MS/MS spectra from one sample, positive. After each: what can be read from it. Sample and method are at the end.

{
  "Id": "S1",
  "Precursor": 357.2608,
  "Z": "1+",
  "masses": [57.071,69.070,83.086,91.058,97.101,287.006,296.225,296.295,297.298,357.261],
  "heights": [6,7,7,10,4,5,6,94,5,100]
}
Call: By mass alone: 83.086 C6H11+, 69.070 C5H9+, 57.071 C4H9+. No formula scored well. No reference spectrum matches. Elutes at 16.0 min.

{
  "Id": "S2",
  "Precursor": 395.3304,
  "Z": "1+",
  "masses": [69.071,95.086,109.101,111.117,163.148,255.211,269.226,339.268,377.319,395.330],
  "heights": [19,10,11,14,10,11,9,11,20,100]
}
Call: Tentative composition C28H43O+. Estimated probability 0.90. Elutes at 16.1 min.
Peak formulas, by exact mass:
69.071: C5H9+
95.086: C7H11+
109.101: C8H13+
111.117: C8H15+
163.148: C12H19+
255.211: C19H27+
269.226: C20H29+
339.268: C24H35O+ (loss of C4H8)
395.330: precursor

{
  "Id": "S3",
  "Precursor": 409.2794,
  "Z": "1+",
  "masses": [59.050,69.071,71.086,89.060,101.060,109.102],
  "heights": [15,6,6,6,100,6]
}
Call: C20H41O8+; most likely C20H40O8 as [M+H]+. No structure assigned. Estimated probability 0.71. Elutes at 16.2 min.
Chance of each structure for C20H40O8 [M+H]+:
CC(=O)OCC(C)OCC(C)OCC(C)OCC(C)OCC(C)OCC(C)O (in silico), p=5%
CC(=O)OC(C)COC(C)COC(C)COC(C)COC(C)COC(C)CO (in silico), p=5%
something else, p=90%
Peak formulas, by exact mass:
59.050: C3H7O+
69.071: C5H9+
71.086: C5H11+
89.060: C4H9O2+
101.060: C5H9O2+
109.102: C8H13+

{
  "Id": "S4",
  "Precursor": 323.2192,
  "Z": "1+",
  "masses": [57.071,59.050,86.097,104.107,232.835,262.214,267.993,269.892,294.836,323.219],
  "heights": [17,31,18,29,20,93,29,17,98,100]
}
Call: By mass alone: 104.107 C5H14NO+, 86.097 C5H12N+, 59.050 C3H7O+, 57.071 C4H9+. No formula scored well. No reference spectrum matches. Elutes at 16.0 min.

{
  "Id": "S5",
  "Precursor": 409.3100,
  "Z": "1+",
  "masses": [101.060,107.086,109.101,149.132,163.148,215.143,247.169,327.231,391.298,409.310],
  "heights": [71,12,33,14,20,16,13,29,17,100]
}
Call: Tentative composition C28H41O2+. Estimated probability 0.81. Elutes at 16.0 min.
Peak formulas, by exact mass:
101.060: C5H9O2+
107.086: C8H11+
109.101: C8H13+
149.132: C11H17+
163.148: C12H19+
215.143: C15H19O+
247.169: C16H23O2+
409.310: precursor

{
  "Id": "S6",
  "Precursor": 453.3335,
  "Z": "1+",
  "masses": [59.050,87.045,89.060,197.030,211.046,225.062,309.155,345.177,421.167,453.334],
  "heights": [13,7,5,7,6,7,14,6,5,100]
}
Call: Composition C28H46NaO3+; not identified further. Another ion of the same compound would help confirm this. Estimated probability 0.98. Elutes at 15.9 min.
Peak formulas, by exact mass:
59.050: C3H7O+
87.045: C4H7O2+
453.334: precursor

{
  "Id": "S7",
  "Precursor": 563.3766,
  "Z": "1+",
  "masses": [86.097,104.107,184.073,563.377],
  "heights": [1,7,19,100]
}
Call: By mass alone: 104.107 C5H14NO+, 86.097 C5H12N+. No formula scored well. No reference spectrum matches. Elutes at 15.8 min.

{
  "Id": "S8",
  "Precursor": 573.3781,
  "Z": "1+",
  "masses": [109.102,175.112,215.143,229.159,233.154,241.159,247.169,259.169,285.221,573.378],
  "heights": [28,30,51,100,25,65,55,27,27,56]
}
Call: C34H53O7+; most likely C34H52O7 as [M+H]+. No structure assigned. Estimated probability 0.82. Elutes at 16.1 min.
Peak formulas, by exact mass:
109.102: C8H13+
175.112: C12H15O+
215.143: C15H19O+
229.159: C16H21O+
233.154: C15H21O2+
241.159: C17H21O+
247.169: C16H23O2+
259.169: C17H23O2+
573.378: precursor

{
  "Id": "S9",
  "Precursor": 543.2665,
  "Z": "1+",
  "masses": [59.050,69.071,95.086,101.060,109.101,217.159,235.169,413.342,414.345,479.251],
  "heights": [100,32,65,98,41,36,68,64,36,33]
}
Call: Losses from the precursor: CH2O2 + H2O to 479.251. By mass alone: 109.101 C8H13+, 101.060 C5H9O2+, 95.086 C7H11+, 69.071 C5H9+, 59.050 C3H7O+. Tentative formulas, best first: C24H39N4O10+ (81% of fragment height). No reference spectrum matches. Elutes at 16.0 min.

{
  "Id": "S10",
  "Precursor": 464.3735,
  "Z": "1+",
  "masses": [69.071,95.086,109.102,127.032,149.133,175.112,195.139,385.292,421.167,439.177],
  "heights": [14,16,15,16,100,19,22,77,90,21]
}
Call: Tentative composition C28H50NO4+. Elutes at 16.1 min.

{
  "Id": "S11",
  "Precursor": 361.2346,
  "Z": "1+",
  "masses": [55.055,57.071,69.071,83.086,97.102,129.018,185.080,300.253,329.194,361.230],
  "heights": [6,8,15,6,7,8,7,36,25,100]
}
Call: By mass alone: 97.102 C7H13+, 83.086 C6H11+, 69.071 C5H9+, 57.071 C4H9+, 55.055 C4H7+. No formula scored well. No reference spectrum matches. Elutes at 16.0 min.

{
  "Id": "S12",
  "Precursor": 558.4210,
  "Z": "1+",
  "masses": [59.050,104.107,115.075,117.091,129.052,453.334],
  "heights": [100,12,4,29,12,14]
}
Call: Likely PPG (9), CC(O)COC(C)COC(C)COC(C)COC(C)COC(C)COC(C)COC(C)COC(C)CO or a close isomer (C27H56O10, [M+NH4]+). Estimated probability 0.89. Elutes at 16.0 min.
Chance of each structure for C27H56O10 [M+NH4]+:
PPG (9), CC(O)COC(C)COC(C)COC(C)COC(C)COC(C)COC(C)COC(C)COC(C)CO, p=46%
something else, p=54%
Peak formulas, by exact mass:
59.050: C3H7O+
115.075: C6H11O2+
117.091: C6H13O2+

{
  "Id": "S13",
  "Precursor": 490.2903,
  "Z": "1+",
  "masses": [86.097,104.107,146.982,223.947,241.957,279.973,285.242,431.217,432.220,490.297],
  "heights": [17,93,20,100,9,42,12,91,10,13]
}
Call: Composition C22H46NNaO7P+; not identified further. Class: Glycerophospholipids. Estimated probability 1.00. Elutes at 16.1 min.
Peak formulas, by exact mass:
86.097: C5H12N+
104.107: C5H14NO+
146.982: C2H5NaO4P+
285.242: C17H33O3+
431.217: C19H37NaO7P+ (loss of C3H9N)
490.297: precursor

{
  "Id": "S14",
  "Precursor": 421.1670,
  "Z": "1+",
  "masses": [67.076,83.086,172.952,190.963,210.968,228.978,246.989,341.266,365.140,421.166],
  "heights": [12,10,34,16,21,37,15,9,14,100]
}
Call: By mass alone: 83.086 C6H11+. No formula scored well. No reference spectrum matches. Elutes at 15.9 min.

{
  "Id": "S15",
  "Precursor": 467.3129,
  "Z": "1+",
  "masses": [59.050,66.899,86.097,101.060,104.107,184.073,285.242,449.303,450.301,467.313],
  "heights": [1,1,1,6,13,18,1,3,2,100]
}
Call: Losses from the precursor: H2O to 449.303. By mass alone: 104.107 C5H14NO+, 101.060 C5H9O2+, 86.097 C5H12N+, 59.050 C3H7O+. No formula scored well. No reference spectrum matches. Elutes at 15.9 min.

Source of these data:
Source: Bathymodiolus azoricus
Mass spectrometer: Q Exactive
Preparation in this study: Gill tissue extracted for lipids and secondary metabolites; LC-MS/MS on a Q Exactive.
Sample: material: gill tissue
Project: Bathymodiolus comp
